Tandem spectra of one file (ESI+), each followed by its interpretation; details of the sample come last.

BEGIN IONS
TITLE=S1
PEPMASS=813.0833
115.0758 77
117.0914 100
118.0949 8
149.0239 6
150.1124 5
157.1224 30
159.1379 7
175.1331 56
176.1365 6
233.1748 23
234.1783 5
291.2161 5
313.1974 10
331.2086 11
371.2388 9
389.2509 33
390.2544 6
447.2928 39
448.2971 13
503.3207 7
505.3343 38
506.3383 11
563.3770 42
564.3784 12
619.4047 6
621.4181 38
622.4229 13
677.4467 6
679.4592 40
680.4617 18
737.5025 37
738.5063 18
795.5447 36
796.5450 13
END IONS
Fragments with one fitting formula: 117.0914 C6H13O2+, 115.0758 C6H11O2+. tR 76.3 min.

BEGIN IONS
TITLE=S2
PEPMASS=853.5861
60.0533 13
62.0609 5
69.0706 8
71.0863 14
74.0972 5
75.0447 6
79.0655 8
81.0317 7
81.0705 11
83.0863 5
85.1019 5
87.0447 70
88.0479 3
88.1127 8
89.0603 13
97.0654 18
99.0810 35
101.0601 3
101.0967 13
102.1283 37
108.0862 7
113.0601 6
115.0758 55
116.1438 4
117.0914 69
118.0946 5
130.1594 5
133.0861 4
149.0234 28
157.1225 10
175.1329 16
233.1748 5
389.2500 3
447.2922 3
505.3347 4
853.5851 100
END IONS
Fragments with one fitting formula: 130.1594 C8H20N+, 117.0914 C6H13O2+, 116.1438 C7H18N+, 115.0758 C6H11O2+, 113.0601 C6H9O2+, 102.1283 C6H16N+, 101.0967 C6H13O+, 99.0810 C6H11O+, 97.0654 C6H9O+, 89.0603 C4H9O2+, 88.1127 C5H14N+, 87.0447 C4H7O2+, 85.1019 C6H13+, 83.0863 C6H11+, 81.0705 C6H9+, 75.0447 C3H7O2+, 74.0972 C4H12N+, 71.0863 C5H11+, 69.0706 C5H9+, 62.0609 C2H8NO+. Possible markers: 89.0603 (polyethylene glycol unit). tR 76.3 min.

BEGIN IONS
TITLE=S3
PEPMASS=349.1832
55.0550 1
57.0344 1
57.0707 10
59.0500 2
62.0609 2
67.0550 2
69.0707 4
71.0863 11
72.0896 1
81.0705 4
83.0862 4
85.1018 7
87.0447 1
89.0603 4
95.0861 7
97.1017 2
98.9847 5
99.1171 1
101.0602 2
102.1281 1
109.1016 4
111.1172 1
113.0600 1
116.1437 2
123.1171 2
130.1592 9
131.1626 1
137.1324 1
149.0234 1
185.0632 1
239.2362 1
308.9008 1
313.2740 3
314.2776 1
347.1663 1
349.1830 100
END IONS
Fragments with one fitting formula: 130.1592 C8H20N+, 123.1171 C9H15+, 116.1437 C7H18N+, 113.0600 C6H9O2+, 111.1172 C8H15+, 109.1016 C8H13+, 102.1281 C6H16N+, 101.0602 C5H9O2+, 99.1171 C7H15+, 97.1017 C7H13+, 95.0861 C7H11+, 89.0603 C4H9O2+, 87.0447 C4H7O2+, 85.1018 C6H13+, 83.0862 C6H11+, 81.0705 C6H9+, 71.0863 C5H11+, 69.0707 C5H9+, 67.0550 C5H7+, 62.0609 C2H8NO+, 59.0500 C3H7O+, 55.0550 C4H7+. Possible markers: 89.0603 (polyethylene glycol unit). tR 76.3 min.

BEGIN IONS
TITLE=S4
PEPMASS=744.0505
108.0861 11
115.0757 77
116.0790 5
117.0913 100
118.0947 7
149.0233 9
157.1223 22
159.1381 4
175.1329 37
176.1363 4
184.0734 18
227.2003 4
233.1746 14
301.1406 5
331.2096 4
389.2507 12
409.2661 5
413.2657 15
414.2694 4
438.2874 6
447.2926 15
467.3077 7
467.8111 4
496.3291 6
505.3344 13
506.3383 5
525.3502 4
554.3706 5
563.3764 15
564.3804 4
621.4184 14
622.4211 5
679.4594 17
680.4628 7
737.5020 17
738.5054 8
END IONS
Fragments with one fitting formula: 117.0913 C6H13O2+, 115.0757 C6H11O2+. tR 76.3 min.

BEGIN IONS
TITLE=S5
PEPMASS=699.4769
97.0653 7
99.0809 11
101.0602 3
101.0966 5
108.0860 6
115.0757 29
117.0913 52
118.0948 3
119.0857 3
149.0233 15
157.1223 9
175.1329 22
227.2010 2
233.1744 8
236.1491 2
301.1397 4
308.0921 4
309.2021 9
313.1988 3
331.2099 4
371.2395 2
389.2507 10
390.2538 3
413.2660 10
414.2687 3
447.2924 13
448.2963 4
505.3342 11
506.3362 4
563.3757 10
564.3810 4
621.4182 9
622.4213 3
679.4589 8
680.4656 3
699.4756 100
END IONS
Fragments with one fitting formula: 119.0857 C9H11+, 117.0913 C6H13O2+, 115.0757 C6H11O2+, 101.0966 C6H13O+, 101.0602 C5H9O2+, 99.0809 C6H11O+, 97.0653 C6H9O+. tR 76.4 min.

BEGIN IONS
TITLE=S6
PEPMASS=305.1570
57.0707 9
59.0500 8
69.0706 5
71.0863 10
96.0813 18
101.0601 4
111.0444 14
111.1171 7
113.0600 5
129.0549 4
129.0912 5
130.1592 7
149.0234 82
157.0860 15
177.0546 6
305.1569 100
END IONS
Fragments with one fitting formula: 130.1592 C8H20N+, 129.0912 C7H13O2+, 113.0600 C6H9O2+, 111.1171 C8H15+, 111.0444 C6H7O2+, 101.0601 C5H9O2+, 96.0813 C6H10N+, 71.0863 C5H11+, 69.0706 C5H9+, 59.0500 C3H7O+, 57.0707 C4H9+. tR 76.4 min.

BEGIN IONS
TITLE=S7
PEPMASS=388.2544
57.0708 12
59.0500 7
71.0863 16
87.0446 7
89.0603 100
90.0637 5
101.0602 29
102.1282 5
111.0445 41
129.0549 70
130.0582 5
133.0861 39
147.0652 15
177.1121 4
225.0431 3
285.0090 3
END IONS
Fragments with one fitting formula: 129.0549 C6H9O3+, 111.0445 C6H7O2+, 101.0602 C5H9O2+, 89.0603 C4H9O2+, 87.0446 C4H7O2+, 71.0863 C5H11+, 59.0500 C3H7O+. Possible markers: 89.0603 (polyethylene glycol unit). tR 76.4 min.

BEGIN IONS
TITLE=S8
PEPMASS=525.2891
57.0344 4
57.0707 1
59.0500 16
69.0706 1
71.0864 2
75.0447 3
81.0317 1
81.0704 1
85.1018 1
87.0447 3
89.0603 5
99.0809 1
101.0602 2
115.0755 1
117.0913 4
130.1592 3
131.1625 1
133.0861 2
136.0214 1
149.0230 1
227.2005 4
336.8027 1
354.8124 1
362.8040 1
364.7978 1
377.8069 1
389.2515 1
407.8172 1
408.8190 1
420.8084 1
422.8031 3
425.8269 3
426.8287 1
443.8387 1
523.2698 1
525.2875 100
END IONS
Fragments with one fitting formula: 130.1592 C8H20N+, 117.0913 C6H13O2+, 115.0755 C6H11O2+, 101.0602 C5H9O2+, 99.0809 C6H11O+, 89.0603 C4H9O2+, 87.0447 C4H7O2+, 75.0447 C3H7O2+, 71.0864 C5H11+, 59.0500 C3H7O+, 57.0707 C4H9+. Possible markers: 89.0603 (polyethylene glycol unit). tR 76.4 min.

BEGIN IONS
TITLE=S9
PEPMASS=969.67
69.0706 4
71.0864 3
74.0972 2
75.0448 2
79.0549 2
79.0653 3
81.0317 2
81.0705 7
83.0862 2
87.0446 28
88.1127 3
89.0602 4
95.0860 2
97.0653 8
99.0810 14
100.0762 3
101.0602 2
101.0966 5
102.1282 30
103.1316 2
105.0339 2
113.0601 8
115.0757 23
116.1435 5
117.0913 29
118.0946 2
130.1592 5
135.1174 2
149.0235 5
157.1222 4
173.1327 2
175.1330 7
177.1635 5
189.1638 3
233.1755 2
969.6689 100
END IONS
Fragments with one fitting formula: 173.1327 C13H17+, 135.1174 C10H15+, 130.1592 C8H20N+, 117.0913 C6H13O2+, 116.1435 C7H18N+, 115.0757 C6H11O2+, 113.0601 C6H9O2+, 102.1282 C6H16N+, 101.0966 C6H13O+, 101.0602 C5H9O2+, 100.0762 C5H10NO+, 99.0810 C6H11O+, 97.0653 C6H9O+, 95.0860 C7H11+, 89.0602 C4H9O2+, 88.1127 C5H14N+, 87.0446 C4H7O2+, 83.0862 C6H11+, 81.0705 C6H9+, 79.0549 C6H7+, 75.0448 C3H7O2+, 74.0972 C4H12N+, 71.0864 C5H11+, 69.0706 C5H9+. tR 76.4 min.

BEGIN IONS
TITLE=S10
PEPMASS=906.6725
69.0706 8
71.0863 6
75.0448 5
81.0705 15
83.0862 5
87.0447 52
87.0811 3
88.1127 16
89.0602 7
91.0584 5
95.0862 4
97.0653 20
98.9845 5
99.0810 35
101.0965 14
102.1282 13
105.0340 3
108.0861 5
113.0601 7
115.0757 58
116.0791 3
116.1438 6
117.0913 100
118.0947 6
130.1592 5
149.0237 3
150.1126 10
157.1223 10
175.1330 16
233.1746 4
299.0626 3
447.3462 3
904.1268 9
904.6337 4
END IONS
Fragments with one fitting formula: 150.1126 C6H16NO3+, 117.0913 C6H13O2+, 116.1438 C7H18N+, 115.0757 C6H11O2+, 113.0601 C6H9O2+, 102.1282 C6H16N+, 101.0965 C6H13O+, 99.0810 C6H11O+, 97.0653 C6H9O+, 89.0602 C4H9O2+, 88.1127 C5H14N+, 87.0447 C4H7O2+, 83.0862 C6H11+, 81.0705 C6H9+, 71.0863 C5H11+, 69.0706 C5H9+. tR 76.4 min.

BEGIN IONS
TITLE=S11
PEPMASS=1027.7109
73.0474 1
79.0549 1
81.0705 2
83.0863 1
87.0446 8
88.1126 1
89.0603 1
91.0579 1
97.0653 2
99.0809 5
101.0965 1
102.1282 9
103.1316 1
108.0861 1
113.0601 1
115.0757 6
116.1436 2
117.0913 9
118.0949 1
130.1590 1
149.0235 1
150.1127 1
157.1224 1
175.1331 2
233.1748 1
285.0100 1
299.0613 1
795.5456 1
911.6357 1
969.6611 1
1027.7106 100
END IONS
Fragments with one fitting formula: 150.1127 C6H16NO3+, 130.1590 C8H20N+, 117.0913 C6H13O2+, 116.1436 C7H18N+, 115.0757 C6H11O2+, 113.0601 C6H9O2+, 102.1282 C6H16N+, 101.0965 C6H13O+, 99.0809 C6H11O+, 97.0653 C6H9O+, 89.0603 C4H9O2+, 88.1126 C5H14N+, 87.0446 C4H7O2+, 83.0863 C6H11+, 81.0705 C6H9+, 79.0549 C6H7+. tR 76.4 min.

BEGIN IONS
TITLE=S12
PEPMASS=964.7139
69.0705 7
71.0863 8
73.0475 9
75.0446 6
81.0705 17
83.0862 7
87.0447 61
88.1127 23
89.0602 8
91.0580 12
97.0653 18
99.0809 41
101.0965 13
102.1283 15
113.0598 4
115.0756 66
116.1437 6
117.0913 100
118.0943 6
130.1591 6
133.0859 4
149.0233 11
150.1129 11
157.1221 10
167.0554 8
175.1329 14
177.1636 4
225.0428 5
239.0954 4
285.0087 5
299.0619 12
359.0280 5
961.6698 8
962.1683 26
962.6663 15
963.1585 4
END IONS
Fragments with one fitting formula: 150.1129 C6H16NO3+, 130.1591 C8H20N+, 117.0913 C6H13O2+, 116.1437 C7H18N+, 115.0756 C6H11O2+, 102.1283 C6H16N+, 101.0965 C6H13O+, 99.0809 C6H11O+, 97.0653 C6H9O+, 89.0602 C4H9O2+, 88.1127 C5H14N+, 87.0447 C4H7O2+, 83.0862 C6H11+, 81.0705 C6H9+, 75.0446 C3H7O2+, 71.0863 C5H11+, 69.0705 C5H9+. tR 76.4 min.

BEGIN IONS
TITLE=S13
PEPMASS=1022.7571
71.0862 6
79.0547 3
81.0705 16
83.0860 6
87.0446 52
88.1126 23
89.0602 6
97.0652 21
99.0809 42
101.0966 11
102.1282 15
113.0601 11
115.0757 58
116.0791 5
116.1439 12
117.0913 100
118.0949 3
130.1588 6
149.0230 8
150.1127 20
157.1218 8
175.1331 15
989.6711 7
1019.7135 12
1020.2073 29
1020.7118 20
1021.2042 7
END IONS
Fragments with one fitting formula: 150.1127 C6H16NO3+, 117.0913 C6H13O2+, 116.1439 C7H18N+, 115.0757 C6H11O2+, 113.0601 C6H9O2+, 102.1282 C6H16N+, 101.0966 C6H13O+, 99.0809 C6H11O+, 97.0652 C6H9O+, 89.0602 C4H9O2+, 88.1126 C5H14N+, 87.0446 C4H7O2+, 83.0860 C6H11+, 81.0705 C6H9+, 71.0862 C5H11+. tR 76.5 min.

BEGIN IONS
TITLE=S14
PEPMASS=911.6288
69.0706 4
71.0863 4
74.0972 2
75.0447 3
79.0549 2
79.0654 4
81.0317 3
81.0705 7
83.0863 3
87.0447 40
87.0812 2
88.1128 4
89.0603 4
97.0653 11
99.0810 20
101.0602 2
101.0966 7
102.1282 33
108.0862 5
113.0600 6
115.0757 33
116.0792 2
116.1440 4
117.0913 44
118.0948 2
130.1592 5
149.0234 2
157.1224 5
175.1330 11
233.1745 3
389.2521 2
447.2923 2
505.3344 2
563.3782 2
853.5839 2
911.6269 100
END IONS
Fragments with one fitting formula: 130.1592 C8H20N+, 117.0913 C6H13O2+, 116.1440 C7H18N+, 115.0757 C6H11O2+, 113.0600 C6H9O2+, 102.1282 C6H16N+, 101.0966 C6H13O+, 99.0810 C6H11O+, 97.0653 C6H9O+, 89.0603 C4H9O2+, 88.1128 C5H14N+, 87.0447 C4H7O2+, 83.0863 C6H11+, 81.0705 C6H9+, 75.0447 C3H7O2+, 71.0863 C5H11+, 69.0706 C5H9+. tR 76.6 min.

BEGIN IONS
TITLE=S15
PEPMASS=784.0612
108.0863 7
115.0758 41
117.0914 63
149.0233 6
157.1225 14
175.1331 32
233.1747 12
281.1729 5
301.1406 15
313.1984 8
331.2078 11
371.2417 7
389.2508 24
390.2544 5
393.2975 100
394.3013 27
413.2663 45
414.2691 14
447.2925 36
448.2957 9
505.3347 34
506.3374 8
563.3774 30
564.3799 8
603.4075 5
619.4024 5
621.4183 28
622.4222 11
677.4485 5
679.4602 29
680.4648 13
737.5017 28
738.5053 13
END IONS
Fragments with one fitting formula: 117.0914 C6H13O2+, 115.0758 C6H11O2+. tR 76.6 min.

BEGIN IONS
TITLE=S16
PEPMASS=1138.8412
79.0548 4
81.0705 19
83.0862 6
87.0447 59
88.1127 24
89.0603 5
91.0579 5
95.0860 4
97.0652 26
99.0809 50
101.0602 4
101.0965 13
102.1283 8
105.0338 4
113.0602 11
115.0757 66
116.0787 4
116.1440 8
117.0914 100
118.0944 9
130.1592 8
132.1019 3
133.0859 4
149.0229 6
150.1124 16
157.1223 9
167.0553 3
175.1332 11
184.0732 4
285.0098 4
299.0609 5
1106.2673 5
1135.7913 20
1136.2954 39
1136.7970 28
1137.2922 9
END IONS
Fragments with one fitting formula: 130.1592 C8H20N+, 117.0914 C6H13O2+, 116.1440 C7H18N+, 115.0757 C6H11O2+, 113.0602 C6H9O2+, 102.1283 C6H16N+, 101.0965 C6H13O+, 99.0809 C6H11O+, 97.0652 C6H9O+, 88.1127 C5H14N+, 87.0447 C4H7O2+, 83.0862 C6H11+, 81.0705 C6H9+. tR 76.6 min.

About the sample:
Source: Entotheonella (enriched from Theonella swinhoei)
Instrument: Q Exactive
Preparation in this study: Whole sponge extracts and extracts of Entotheonella-enriched cell fractions from differential centrifugation; UPLC-MS/MS or nanoLC-MS/MS on a Q Exactive.
Dataset: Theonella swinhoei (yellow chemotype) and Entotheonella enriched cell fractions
